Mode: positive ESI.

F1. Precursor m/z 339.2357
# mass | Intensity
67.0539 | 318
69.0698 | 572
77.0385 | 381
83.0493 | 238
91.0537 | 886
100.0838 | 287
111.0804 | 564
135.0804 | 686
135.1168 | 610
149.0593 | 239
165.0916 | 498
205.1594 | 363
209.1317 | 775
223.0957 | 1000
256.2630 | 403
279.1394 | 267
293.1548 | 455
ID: Small ions: 165.0916 C10H13O2+, 135.1168 C10H15+, 135.0804 C9H11O+, 111.0804 C7H11O+, 91.0537 C7H7+, 83.0493 C5H7O+, 77.0385 C6H5+, 69.0698 C5H9+, 67.0539 C5H7+. Often a marker: 91.0537 (benzyl or tropylium); isomers are possible. Formula: undetermined. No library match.

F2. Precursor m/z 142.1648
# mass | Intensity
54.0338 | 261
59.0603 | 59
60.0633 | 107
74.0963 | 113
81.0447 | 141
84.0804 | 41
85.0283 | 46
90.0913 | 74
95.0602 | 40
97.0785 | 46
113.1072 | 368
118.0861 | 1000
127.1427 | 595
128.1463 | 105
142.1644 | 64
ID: Formula: undetermined. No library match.

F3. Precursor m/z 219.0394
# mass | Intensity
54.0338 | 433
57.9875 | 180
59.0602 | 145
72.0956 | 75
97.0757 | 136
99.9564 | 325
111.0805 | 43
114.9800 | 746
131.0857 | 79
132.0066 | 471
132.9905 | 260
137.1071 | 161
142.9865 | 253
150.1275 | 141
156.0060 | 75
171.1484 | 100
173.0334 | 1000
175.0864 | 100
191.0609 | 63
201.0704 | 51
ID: Mass differences fit CH2O2 to 173.0334. Small ions: 59.0602 C2H7N2+, 54.0338 C3H4N+. Formula: undetermined. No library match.

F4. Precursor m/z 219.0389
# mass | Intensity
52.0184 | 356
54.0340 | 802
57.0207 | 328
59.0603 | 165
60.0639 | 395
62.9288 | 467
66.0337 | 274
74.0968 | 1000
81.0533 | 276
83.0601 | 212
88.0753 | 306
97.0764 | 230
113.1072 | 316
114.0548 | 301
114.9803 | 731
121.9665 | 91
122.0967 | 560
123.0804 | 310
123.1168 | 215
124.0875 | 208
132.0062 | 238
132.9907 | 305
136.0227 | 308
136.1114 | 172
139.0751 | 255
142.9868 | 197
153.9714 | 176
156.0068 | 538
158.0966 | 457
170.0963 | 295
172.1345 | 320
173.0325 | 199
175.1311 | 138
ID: Mass differences fit CH2O2 to 173.0325. Small ions: 83.0601 C4H7N2+, 66.0337 C4H4N+, 59.0603 C2H7N2+, 54.0340 C3H4N+, 52.0184 C3H2N+. Formula: undetermined. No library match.

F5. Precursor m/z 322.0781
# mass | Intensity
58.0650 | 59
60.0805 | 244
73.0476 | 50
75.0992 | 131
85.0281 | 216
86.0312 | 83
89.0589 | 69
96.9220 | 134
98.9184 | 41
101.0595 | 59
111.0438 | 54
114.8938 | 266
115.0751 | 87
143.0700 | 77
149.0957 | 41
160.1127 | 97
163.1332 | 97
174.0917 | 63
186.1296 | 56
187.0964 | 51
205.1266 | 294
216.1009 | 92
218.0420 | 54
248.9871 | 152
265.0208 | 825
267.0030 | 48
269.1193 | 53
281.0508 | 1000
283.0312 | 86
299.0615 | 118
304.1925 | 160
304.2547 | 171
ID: Small ions: 143.0700 C7H11O3+, 115.0751 C6H11O2+, 111.0438 C6H7O2+, 101.0595 C5H9O2+, 85.0281 C4H5O2+, 60.0805 C3H10N+, 58.0650 C3H8N+. Often a marker: 85.0281 (the acylcarnitine marker); isomers are possible. Formula: undetermined. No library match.

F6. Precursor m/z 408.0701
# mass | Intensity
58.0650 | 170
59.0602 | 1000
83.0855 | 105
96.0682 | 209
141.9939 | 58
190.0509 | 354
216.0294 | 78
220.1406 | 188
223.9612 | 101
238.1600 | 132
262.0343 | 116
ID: Small ions: 83.0855 C6H11+, 59.0602 C2H7N2+, 58.0650 C3H8N+. Formula: undetermined. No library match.

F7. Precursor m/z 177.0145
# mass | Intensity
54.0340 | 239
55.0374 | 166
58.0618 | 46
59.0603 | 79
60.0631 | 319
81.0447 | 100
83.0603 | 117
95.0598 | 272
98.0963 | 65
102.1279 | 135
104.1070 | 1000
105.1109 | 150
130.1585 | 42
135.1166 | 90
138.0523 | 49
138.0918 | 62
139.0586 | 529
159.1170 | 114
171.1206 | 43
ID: Formula: undetermined. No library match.

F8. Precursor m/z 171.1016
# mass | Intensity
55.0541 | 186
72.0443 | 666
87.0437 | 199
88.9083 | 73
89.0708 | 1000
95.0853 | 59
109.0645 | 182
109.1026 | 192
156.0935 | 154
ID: Tentative composition C9H15O3+. This spectrum alone may not be enough to confirm it.

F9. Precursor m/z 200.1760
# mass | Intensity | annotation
67.0424 | 122 | 
70.0652 | 743 | C4H8N+
74.0965 | 1000 | C4H12N+
96.0809 | 162 | C6H10N+
112.0754 | 426 | C6H10NO+ loss of C4H12N2
114.9980 | 234 | 
140.0896 | 192 | 
157.1337 | 131 | C8H17N2O+ loss of C2H5N
ID: Tentative composition C10H22N3O+. Confidence 0.74.
Chance of each structure for C10H21N3O [M+H]+: 1,2,6-trimethyl-4-(methylamino)piperidine-4-carboxamide, CNC1(C(N)=O)CC(C)N(C)C(C)C1, p=0.27; CCN(CC)CCN=C(C)C(C)=NO, p=0.05; other, p=0.68

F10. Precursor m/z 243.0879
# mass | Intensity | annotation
52.0180 | 343 | C3H2N+
53.0259 | 333 | 
54.0337 | 820 | C3H4N+
55.0539 | 111 | C4H7+
56.0130 | 75 | C2H2NO+
61.0396 | 583 | 
65.0383 | 76 | C5H5+
69.0445 | 106 | C3H5N2+
73.0287 | 85 | C3H5O2+
73.0650 | 111 | 
80.0492 | 68 | C5H6N+
81.0448 | 267 | C4H5N2+
83.0854 | 92 | 
86.0964 | 73 | 
88.0757 | 65 | 
97.0403 | 135 | C4H5N2O+
97.0764 | 284 | 
102.1278 | 302 | 
103.1306 | 139 | 
113.9635 | 135 | 
114.0920 | 92 | 
115.0551 | 93 | C9H7+
115.0752 | 65 | 
122.0963 | 64 | 
123.0800 | 192 | 
131.9621 | 74 | 
139.1061 | 147 | 
149.1068 | 76 | 
180.1220 | 238 | 
183.0689 | 297 | 
197.0847 | 86 | 
202.0790 | 188 | 
225.0771 | 1000 | C12H9N4O+ loss of H2O
226.1792 | 76 | 
229.0978 | 226 | 
243.0875 | 688 | C12H11N4O2+ (precursor)
ID: C12H11N4O2+; most likely C12H10N4O2 as [M+H]+. No structure assigned. Confidence 0.77.

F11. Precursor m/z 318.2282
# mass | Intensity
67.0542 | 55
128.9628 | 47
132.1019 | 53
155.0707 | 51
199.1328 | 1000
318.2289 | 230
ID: Formula candidates: C16H32NO5+ 0.52. If C16H32NO5+: main product ions: 199.1328 C11H19O3+, 155.0707 C8H11O3+, 132.1019 C6H14NO2+, 67.0542 C5H7+. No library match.

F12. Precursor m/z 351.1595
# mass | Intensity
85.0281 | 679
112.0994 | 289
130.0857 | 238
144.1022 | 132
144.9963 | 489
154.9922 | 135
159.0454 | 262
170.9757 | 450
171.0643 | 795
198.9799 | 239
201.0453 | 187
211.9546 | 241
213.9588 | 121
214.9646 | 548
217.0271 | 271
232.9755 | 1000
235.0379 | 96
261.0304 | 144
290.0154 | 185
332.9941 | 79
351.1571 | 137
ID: Small ions: 144.1022 C7H14NO2+, 85.0281 C4H5O2+. Formula: undetermined. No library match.

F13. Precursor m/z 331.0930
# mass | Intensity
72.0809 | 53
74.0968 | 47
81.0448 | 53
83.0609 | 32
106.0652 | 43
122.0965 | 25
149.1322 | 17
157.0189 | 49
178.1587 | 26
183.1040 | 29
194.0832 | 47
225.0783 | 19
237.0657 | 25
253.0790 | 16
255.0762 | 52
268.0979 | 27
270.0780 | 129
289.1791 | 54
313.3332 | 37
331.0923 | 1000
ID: Small ions: 149.1322 C11H17+, 122.0965 C8H12N+, 106.0652 C7H8N+, 83.0609 C4H7N2+, 81.0448 C4H5N2+, 74.0968 C4H12N+, 72.0809 C4H10N+. Formula: undetermined. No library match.

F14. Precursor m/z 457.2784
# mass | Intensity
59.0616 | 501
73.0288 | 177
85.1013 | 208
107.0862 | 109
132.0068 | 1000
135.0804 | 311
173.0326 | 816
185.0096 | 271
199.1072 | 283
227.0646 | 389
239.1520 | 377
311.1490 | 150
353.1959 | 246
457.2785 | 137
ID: Small ions: 135.0804 C9H11O+, 107.0862 C8H11+, 85.1013 C6H13+, 73.0288 C3H5O2+. Formula: undetermined. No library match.

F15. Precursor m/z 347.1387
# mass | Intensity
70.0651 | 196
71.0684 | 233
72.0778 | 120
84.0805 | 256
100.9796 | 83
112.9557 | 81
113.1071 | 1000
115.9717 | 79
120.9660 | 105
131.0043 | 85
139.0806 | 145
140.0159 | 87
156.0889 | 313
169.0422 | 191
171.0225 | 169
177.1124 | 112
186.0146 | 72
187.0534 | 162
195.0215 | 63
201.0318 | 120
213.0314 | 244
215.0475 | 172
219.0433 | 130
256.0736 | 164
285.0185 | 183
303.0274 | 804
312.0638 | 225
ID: Mass differences fit C3H9NO2 to 256.0736. Small ions: 113.1071 C6H13N2+, 84.0805 C5H10N+, 70.0651 C4H8N+. Often a marker: 84.0805 (lysine or pipecolate immonium), 70.0651 (proline immonium); isomers are possible. Formula: undetermined. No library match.

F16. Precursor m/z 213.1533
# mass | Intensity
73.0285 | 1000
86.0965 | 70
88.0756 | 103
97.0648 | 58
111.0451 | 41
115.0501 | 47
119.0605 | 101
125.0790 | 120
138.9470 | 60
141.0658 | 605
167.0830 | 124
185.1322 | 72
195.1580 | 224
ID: Formula: undetermined. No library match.
